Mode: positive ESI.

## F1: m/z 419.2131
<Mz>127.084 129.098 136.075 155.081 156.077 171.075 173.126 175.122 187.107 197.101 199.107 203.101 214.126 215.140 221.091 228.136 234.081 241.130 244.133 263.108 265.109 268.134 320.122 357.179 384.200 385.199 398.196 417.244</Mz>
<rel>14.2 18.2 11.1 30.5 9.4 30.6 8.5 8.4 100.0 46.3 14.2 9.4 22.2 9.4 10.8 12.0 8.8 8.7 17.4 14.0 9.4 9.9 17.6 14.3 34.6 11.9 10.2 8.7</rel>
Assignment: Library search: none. Formula: undetermined. Fragments with one fitting formula: 171.075 C7H11N2O3+, 136.075 C8H10NO+. RT 2.0 min.

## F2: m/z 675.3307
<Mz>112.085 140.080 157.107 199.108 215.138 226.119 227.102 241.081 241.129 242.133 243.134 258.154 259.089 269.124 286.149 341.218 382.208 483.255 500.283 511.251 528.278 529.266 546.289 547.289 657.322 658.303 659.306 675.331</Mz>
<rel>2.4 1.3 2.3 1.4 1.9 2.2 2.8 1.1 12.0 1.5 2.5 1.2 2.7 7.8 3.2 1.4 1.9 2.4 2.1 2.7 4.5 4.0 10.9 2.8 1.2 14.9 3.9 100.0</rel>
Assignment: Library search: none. Tentative formulas, best first: C36H47N6O5S+ 0.29; C32H47N6O10+ 0.12. Precursor loses NH3 to 658.303. Fragments with one fitting formula: 157.107 C6H13N4O+, 140.080 C6H10N3O+, 112.085 C5H10N3+. RT 2.2 min.

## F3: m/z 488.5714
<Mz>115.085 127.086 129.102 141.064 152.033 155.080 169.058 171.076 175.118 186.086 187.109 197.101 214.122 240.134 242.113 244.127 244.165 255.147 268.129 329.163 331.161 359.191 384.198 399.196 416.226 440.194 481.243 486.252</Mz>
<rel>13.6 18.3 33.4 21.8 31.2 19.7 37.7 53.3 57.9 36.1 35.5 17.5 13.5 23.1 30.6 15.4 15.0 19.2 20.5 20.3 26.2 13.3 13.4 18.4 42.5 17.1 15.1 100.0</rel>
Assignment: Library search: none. Formula: undetermined. Fragments with one fitting formula: 141.064 C6H9N2O2+, 129.102 C6H13N2O+, 127.086 C6H11N2O+, 115.085 C5H11N2O+. RT 2.3 min.

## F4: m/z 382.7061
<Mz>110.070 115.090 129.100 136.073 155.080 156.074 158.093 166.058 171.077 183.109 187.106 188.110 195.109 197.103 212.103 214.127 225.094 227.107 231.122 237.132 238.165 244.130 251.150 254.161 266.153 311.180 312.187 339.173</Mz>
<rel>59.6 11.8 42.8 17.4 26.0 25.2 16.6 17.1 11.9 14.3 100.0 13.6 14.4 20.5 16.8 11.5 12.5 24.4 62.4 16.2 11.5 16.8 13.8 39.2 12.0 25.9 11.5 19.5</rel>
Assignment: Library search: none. Formula: undetermined. Fragments with one fitting formula: 155.080 C7H11N2O2+, 110.070 C5H8N3+. Often a marker: 110.070 (histidine immonium); isomers are possible. RT 2.0 min.

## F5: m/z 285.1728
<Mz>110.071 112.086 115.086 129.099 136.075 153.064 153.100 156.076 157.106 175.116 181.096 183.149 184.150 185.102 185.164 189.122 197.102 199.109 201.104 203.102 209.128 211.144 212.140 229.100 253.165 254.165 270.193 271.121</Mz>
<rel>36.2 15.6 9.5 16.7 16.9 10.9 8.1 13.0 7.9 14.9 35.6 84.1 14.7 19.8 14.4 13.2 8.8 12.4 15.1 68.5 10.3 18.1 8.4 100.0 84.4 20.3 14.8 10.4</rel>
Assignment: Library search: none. Formula: undetermined. Fragments with one fitting formula: 136.075 C8H10NO+, 115.086 C5H11N2O+, 112.086 C5H10N3+. Often a marker: 136.075 (tyrosine immonium); isomers are possible. RT 2.1 min.

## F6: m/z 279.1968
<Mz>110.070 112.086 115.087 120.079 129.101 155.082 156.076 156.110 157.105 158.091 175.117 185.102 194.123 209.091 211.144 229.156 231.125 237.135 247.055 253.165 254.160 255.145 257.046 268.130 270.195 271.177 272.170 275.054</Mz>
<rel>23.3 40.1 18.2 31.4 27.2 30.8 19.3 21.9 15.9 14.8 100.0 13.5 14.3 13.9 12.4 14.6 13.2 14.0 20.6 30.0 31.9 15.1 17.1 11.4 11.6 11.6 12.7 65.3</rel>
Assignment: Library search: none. Formula: undetermined. RT 2.2 min.

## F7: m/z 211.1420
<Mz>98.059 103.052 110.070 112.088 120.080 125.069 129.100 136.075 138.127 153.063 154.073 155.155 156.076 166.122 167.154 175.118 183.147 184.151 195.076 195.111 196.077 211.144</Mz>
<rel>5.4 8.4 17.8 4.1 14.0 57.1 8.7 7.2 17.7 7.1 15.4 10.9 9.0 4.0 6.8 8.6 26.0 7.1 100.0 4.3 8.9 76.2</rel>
<ion>"C5H8NO+" "" "" "" "C8H10N+ (C3H9NO2 lost)" "C6H9N2O+ (C5H10O lost)" "" "C8H10NO+ (C3H9NO lost)" "C9H16N+ (C2H3NO2 lost)" "" "C7H10N2O2+•" "" "" "C10H16NO+ (CH3NO lost)" "" "" "C10H19N2O+ (CO lost)" "" "" "C10H15N2O2+ (CH4 lost)" "" "C11H19N2O2+ precursor"</ion>
Assignment: Ion formula C11H19N2O2+; adduct and structure open. Class: Carboxylic acids and derivatives. RT 2.1 min.

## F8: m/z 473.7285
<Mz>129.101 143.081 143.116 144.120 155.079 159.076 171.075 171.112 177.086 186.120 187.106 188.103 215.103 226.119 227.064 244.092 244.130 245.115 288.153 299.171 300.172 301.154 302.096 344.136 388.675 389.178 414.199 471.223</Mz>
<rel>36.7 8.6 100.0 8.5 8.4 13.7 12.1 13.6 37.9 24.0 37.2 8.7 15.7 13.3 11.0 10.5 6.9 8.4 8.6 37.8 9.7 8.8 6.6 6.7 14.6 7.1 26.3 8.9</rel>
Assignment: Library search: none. Formula: undetermined. RT 2.0 min.

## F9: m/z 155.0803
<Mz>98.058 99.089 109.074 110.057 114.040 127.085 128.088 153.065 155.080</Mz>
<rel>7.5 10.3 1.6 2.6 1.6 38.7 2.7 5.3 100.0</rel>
<ion>"C5H8NO+ (C2H3NO lost)" "" "" "" "" "C6H11N2O+ (CO lost)" "" "" "C7H11N2O2+ precursor"</ion>
Assignment: [M+H]+ of C7H10N2O2; a weak lead is Cyclo-prolylglycine, O=C1NCC(=O)N2CCCC12 or something close to it. A better scan would help confirm this. RT 2.1 min.
Candidates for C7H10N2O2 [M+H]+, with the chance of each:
Cyclo-prolylglycine, O=C1NCC(=O)N2CCCC12, p=0.62
1-prop-2-enylpiperazine-2,5-dione, C=CCN1CC(=O)NCC1=O, p=0.15
4-prop-2-enylpiperazine-2,6-dione, C=CCN1CC(=O)NC(=O)C1, p=0.04
none of these, p=0.19

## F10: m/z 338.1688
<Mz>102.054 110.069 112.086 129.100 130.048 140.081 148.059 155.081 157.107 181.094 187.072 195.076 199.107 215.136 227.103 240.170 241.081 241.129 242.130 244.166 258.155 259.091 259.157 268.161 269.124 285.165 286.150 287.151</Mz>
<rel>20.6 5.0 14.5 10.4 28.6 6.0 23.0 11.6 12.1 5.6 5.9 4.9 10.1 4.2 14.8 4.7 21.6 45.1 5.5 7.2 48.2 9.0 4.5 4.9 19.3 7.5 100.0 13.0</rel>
<ion>"C4H8NO2+" "" "C5H10N3+" "" "C5H8NO3+" "C6H10N3O+" "C5H10NO4+" "C7H11N2O2+" "" "" "" "" "C9H15N2O3+" "" "C13H13N3O+•" "" "C10H13N2O5+ (C6H11N lost)" "C12H19NO4+•" "" "" "" "" "" "" "C13H19NO5+•" "" "C13H22N2O5+•" ""</ion>
Assignment: Ion formula probably C16H24N3O5+. The call may need more than this one scan. RT 2.2 min.
Candidates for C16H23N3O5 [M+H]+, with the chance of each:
Val-Gly-Tyr, CC(C)C(N)C(=O)NCC(=O)NC(Cc1ccc(O)cc1)C(=O)O, p=0.21
none of these, p=0.79

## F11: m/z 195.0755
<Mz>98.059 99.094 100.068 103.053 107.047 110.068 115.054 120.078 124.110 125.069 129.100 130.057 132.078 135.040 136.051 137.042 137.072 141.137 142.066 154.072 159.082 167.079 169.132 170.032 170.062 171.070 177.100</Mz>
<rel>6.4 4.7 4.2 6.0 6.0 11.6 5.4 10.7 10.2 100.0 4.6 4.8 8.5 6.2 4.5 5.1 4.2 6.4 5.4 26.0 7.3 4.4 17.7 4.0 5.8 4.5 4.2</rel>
<ion>"C5H8NO+ (C4H3NO2 lost)" "" "" "C8H7+ (CH4N2O3 lost)" "C7H7O+ (C2H4N2O2 lost)" "" "" "" "" "C6H9N2O+ (C3H2O2 lost)" "" "" "" "" "" "" "" "" "" "C7H10N2O2+•" "" "" "" "" "" "" ""</ion>
Assignment: Ion C9H11N2O3+, likely [M+H]+ of C9H10N2O3; structure open. A better scan would help confirm this. RT 2.0 min.

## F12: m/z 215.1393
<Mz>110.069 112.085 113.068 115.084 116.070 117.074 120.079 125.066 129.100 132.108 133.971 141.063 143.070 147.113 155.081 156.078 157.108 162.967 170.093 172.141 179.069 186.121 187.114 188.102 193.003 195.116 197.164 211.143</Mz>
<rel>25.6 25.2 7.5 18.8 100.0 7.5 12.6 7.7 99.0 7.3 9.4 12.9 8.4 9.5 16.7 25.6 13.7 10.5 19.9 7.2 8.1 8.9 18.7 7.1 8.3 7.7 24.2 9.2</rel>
<ion>"" "" "" "" "C5H10NO2+ (C5H9NO lost)" "" "C8H10N+ (C2H9NO3 lost)" "" "C6H13N2O+ (C4H6O2 lost)" "" "" "" "C7H11O3+ (C3H8N2 lost)" "C6H15N2O2+ (C4H4O lost)" "C7H11N2O2+ (C3H8O lost)" "" "" "" "" "" "" "" "" "" "" "" "" ""</ion>
Assignment: Ion C10H19N2O3+, likely [M+H]+ of C10H18N2O3; structure open. A better scan would help confirm this. RT 2.1 min.

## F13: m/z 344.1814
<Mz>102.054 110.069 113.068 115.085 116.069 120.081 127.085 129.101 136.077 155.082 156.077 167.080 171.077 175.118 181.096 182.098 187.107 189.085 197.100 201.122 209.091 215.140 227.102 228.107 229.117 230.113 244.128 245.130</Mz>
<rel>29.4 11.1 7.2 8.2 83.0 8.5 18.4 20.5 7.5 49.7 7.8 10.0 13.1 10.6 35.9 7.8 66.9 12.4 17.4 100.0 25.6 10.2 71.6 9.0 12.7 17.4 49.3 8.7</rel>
<ion>"C4H8NO2+" "" "" "" "C5H10NO2+" "C8H10N+" "" "C6H13N2O+" "" "" "" "C8H11N2O2+" "C10H9N3+•" "" "C9H13N2O2+" "" "C8H15N2O3+" "C7H13N2O4+" "C7H17O6+" "C9H17N2O3+" "C10H13N2O3+" "C13H17N3+•" "C10H15N2O4+" "" "C10H17N2O4+" "" "" ""</ion>
Assignment: Ion formula probably C15H26N3O6+. RT 2.2 min.

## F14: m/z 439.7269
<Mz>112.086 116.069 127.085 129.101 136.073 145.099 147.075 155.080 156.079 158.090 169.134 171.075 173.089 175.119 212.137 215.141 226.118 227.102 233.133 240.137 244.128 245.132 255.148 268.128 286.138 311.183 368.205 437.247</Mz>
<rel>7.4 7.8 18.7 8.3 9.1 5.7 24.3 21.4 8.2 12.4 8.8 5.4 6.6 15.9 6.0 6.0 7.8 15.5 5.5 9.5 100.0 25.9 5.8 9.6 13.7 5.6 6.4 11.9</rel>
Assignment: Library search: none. Formula: undetermined. Fragments with one fitting formula: 171.075 C7H11N2O3+, 158.090 C6H12N3O2+, 156.079 C11H10N+, 155.080 C7H11N2O2+, 147.075 C5H11N2O3+, 116.069 C5H10NO2+, 112.086 C5H10N3+. RT 2.0 min.

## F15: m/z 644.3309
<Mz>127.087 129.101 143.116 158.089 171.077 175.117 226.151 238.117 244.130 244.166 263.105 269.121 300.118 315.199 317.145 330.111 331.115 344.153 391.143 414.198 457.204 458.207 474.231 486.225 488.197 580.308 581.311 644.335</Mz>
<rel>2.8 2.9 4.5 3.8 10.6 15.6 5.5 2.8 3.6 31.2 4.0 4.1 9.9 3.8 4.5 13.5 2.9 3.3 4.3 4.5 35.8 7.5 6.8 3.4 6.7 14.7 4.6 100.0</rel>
<ion>"" "C6H13N2O+" "C7H15N2O+" "" "" "C6H15N4O2+" "" "C11H16N3O3+" "" "" "" "" "" "C14H27N4O4+" "C13H17N8O2+" "" "" "" "C14H23N4O9+" "C19H30N2O8+•" "" "" "" "" "" "" "" "C26H46N9O10+ precursor"</ion>
Assignment: Ion formula probably C26H46N9O10+. A better scan would help confirm this. RT 2.3 min.

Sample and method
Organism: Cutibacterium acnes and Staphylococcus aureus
Instrument: maXis
This injection: medium: BHI liquid medium; strain: KPA171202 and JE2; treatment: coculture; method: C18 reversed phase, ESI positive, maXis Q-TOF; material: culture supernatant XAD16 extract; setting: anaerobic culture
Title: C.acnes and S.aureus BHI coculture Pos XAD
